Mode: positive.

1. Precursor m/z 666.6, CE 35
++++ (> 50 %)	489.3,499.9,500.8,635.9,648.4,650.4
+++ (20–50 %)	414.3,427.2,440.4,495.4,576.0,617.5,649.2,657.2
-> Ion formula probably C41H80NO5+. This spectrum alone may not be enough to confirm it. Elutes at 3067 s.

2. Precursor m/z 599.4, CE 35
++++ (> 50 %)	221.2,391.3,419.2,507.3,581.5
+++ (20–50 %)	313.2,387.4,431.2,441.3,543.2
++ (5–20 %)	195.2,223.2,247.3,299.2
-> Ion formula probably C40H55O4+. This spectrum alone may not be enough to confirm it. Elutes at 3179 s.

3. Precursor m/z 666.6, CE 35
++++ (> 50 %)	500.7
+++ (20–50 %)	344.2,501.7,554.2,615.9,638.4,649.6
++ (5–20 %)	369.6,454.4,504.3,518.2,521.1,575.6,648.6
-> Ion formula probably C41H80NO5+. This spectrum alone may not be enough to confirm it. Elutes at 3120 s.

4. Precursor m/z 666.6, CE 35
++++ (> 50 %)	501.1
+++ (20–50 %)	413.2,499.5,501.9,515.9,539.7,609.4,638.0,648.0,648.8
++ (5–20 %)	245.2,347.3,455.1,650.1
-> Ion formula probably C41H80NO5+. This spectrum alone may not be enough to confirm it. Elutes at 3139 s.

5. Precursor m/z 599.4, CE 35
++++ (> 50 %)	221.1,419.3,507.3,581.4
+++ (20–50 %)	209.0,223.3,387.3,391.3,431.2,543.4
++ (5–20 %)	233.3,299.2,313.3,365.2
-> Ion formula probably C40H55O4+. This spectrum alone may not be enough to confirm it. Elutes at 3181 s.

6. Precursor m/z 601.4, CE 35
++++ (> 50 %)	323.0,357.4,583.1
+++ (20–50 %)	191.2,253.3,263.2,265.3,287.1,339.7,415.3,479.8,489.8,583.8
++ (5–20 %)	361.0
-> Ion formula probably C40H57O4+. This spectrum alone may not be enough to confirm it. Elutes at 2743 s.

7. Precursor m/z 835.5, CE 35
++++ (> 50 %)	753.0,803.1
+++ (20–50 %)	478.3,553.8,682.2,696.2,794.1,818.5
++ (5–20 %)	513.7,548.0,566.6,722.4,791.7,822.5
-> Ion formula probably C48H76NaO10+. This spectrum alone may not be enough to confirm it. Elutes at 2773 s.

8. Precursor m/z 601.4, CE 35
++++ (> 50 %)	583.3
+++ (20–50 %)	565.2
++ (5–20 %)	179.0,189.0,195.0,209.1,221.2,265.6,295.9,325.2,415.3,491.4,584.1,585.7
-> Ion formula probably C40H57O4+. This spectrum alone may not be enough to confirm it. Elutes at 2811 s.

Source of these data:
Organism listed for the study: Spinacia oleracea
Instrument: LTQ-FT (Thermo Fisher Scientific)
Sample metadata: cultivar: Nihon; tissue: leaf; organism: Spinacia oleracea
Project: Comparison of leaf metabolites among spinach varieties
